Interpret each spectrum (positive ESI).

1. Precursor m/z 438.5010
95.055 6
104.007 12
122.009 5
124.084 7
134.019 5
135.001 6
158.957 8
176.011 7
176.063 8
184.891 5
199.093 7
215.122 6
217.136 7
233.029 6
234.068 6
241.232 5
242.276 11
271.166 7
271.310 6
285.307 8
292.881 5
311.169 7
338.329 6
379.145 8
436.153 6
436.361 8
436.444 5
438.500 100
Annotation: Ion formula probably C30H64N+. A better scan would help confirm this. tR 12.7 min.

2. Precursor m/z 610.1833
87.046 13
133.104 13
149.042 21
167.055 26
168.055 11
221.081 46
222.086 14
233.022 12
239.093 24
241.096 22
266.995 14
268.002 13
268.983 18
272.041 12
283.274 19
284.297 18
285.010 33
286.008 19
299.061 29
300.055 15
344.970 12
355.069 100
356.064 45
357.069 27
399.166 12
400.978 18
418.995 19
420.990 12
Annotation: Reads as siloxane background ion. A better scan would help confirm this. tR 12.5 min.

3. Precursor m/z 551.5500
85.103 10
89.104 10
109.106 11
120.087 11
147.020 9
207.239 10
239.052 10
254.282 10 C17H36N+
282.311 23
286.211 10
296.293 100 C19H38NO+
296.329 12 C20H42N+
297.300 22
298.345 10 C20H44N+
310.309 70 C20H40NO+
311.314 25
312.306 9
313.321 63 C19H41N2O+
314.324 15
315.324 9
327.337 82 C20H43N2O+
328.341 28
329.344 15
401.071 9
447.814 12
464.522 11
482.989 9
551.549 18 C35H71N2O2+ precursor
Annotation: Ion formula probably C35H71N2O2+. tR 12.4 min.
Possible structures for C35H70N2O2 [M+H]+ (probability): N-[3-(hexadecanoylamino)propyl]hexadecanamide, CCCCCCCCCCCCCCCC(=O)NCCCNC(=O)CCCCCCCCCCCCCCC (20%) | N-[(hexadecanoylamino)methyl]octadecanamide, CCCCCCCCCCCCCCCCCC(=O)NCNC(=O)CCCCCCCCCCCCCCC (16%) | N-[2-(hexadecanoylamino)propyl]hexadecanamide, CCCCCCCCCCCCCCCC(=O)NCC(C)NC(=O)CCCCCCCCCCCCCCC (16%) | other (48%)

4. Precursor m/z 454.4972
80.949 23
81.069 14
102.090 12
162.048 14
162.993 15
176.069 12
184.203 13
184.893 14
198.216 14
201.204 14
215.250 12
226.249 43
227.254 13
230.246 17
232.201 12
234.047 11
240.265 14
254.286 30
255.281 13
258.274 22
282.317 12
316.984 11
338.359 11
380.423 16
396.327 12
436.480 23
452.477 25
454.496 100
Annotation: Ion formula probably C30H64NO+. A better scan would help confirm this. Much of the strong signal is not assigned to this ion. tR 11.8 min.

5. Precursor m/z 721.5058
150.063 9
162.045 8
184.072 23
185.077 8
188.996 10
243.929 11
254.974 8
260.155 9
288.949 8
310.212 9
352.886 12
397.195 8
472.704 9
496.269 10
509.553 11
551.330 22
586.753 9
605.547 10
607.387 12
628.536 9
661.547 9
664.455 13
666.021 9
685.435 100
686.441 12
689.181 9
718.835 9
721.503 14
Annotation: Ion formula probably C44H70N2O4P+. Another ion of the same compound would help confirm this. Much of the strong signal is not assigned to this ion. tR 12.9 min.

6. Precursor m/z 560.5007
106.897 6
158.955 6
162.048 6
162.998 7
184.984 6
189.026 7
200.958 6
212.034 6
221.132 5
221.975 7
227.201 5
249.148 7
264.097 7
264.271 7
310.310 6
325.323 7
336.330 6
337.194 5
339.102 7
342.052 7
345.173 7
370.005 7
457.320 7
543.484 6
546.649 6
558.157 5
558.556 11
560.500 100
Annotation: Composition C34H67NNaO3+; not identified further. Another ion of the same compound would help confirm this. tR 12.6 min.

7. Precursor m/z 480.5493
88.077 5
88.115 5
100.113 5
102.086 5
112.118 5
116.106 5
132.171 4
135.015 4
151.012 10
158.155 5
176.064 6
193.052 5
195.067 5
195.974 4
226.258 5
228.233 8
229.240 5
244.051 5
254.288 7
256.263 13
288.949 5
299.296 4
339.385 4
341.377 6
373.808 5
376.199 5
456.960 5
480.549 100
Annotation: Ion formula probably C33H70N+. A better scan would help confirm this. tR 11.7 min.

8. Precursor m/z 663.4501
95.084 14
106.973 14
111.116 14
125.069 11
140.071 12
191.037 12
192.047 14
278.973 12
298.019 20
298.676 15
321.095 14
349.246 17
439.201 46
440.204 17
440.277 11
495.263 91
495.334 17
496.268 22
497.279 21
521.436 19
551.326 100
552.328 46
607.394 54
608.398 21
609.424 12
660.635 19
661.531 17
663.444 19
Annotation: [M+H]+ of C42H63O4P; best candidate, uncertain: Tris(2,4-di-tert-butylphenyl)phosphate, CC(C)(C)c1ccc(OP(=O)(Oc2ccc(C(C)(C)C)cc2C(C)(C)C)Oc2ccc(C(C)(C)C)cc2C(C)(C)C)c(C(C)(C)C)c1. tR 12.9 min.

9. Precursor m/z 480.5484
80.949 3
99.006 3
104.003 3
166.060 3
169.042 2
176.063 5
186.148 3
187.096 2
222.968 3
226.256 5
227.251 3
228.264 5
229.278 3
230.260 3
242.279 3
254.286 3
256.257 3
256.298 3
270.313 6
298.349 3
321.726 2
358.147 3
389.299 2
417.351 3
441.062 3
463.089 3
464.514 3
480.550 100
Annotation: Ion formula probably C33H70N+. A better scan would help confirm this. tR 12.7 min.

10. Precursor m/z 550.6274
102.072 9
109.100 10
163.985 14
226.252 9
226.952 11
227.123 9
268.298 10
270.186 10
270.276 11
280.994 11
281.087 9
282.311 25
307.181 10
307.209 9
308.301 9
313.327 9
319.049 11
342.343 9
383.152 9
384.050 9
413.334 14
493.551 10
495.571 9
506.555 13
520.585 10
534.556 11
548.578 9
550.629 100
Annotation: Ion formula probably C38H80N+. A better scan would help confirm this. Much of the strong signal is not assigned to this ion. tR 12.0 min.

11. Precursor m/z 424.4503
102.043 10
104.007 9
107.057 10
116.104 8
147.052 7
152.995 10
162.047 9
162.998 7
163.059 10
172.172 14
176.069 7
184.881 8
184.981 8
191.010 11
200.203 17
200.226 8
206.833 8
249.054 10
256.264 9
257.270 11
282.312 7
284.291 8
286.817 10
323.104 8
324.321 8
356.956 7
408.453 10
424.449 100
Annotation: Ion formula probably C28H58NO+. A better scan would help confirm this. tR 12.5 min.

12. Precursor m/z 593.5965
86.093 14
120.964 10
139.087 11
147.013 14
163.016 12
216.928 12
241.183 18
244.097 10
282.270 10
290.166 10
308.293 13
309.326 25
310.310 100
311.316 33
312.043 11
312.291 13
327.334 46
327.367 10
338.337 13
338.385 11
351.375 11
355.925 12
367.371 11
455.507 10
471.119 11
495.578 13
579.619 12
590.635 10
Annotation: Ion formula probably C38H77N2O2+. tR 13.0 min.

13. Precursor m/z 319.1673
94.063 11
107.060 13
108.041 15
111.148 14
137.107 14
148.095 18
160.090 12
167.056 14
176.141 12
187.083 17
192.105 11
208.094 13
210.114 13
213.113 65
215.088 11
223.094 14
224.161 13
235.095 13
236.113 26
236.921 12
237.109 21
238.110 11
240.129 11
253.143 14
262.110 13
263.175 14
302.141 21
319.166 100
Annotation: Precursor loses NH3 to 302.141. By mass alone: 148.095 C6H14NO3+, 137.107 C8H13N2+. tR 13.2 min.

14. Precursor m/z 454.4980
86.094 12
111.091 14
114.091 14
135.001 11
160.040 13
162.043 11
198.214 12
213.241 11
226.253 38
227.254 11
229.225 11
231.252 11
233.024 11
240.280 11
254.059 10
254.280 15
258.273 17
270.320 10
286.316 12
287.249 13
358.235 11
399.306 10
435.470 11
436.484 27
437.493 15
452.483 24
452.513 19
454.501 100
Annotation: Ion formula probably C30H64NO+. Much of the strong signal is not assigned to this ion. tR 12.3 min.

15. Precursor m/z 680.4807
119.062 12
148.941 13
161.008 15
225.088 14
226.954 14
294.003 12
336.954 12
383.146 15
390.141 16
433.793 15
439.206 30
495.269 98
495.332 12
496.270 37
551.331 84 C34H48O4P+ (loss of C8H19N)
551.406 14
552.337 64
553.341 13
607.394 100 C38H56O4P+ (loss of C4H11N)
608.394 46
609.409 13 C38H58O4P+ (loss of C4H9N)
637.264 14
641.415 13
663.457 53 C42H64O4P+ (loss of NH3)
664.458 33
665.450 20
666.865 12
677.766 12
Annotation: [M+NH4]+ of C42H63O4P, probably Tris(2,4-di-tert-butylphenyl)phosphate, CC(C)(C)c1ccc(OP(=O)(Oc2ccc(C(C)(C)C)cc2C(C)(C)C)Oc2ccc(C(C)(C)C)cc2C(C)(C)C)c(C(C)(C)C)c1. tR 12.8 min.
Possible structures for C42H63O4P [M+NH4]+ (probability): Tris(2,4-di-tert-butylphenyl)phosphate, CC(C)(C)c1ccc(OP(=O)(Oc2ccc(C(C)(C)C)cc2C(C)(C)C)Oc2ccc(C(C)(C)C)cc2C(C)(C)C)c(C(C)(C)C)c1 (76%) | other (24%)

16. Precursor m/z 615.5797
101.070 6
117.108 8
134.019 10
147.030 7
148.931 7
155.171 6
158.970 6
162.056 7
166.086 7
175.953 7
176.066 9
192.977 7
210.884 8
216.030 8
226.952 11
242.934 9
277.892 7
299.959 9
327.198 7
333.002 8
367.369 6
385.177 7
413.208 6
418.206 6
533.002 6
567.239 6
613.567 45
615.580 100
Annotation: Ion formula probably C38H76N2NaO2+. Another ion of the same compound would help confirm this. tR 12.9 min.

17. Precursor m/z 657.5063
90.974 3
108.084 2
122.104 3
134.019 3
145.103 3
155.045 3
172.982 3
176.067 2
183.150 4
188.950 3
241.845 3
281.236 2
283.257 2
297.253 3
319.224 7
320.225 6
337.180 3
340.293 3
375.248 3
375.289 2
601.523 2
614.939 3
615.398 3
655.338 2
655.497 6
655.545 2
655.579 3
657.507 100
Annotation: Ion formula probably C39H70NaO6+. Another ion of the same compound would help confirm this. tR 11.8 min.

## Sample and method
Study organism: Homo sapiens
MS platform: maXis
Study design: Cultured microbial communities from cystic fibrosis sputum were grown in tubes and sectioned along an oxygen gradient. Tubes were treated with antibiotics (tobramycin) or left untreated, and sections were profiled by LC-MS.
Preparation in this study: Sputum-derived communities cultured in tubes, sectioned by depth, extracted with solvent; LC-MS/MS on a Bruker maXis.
Sample: material: sputum culture section; treatment: untreated
Data set: 3D WinCF Tubes
Keywords: cystic fibrosis
Accession: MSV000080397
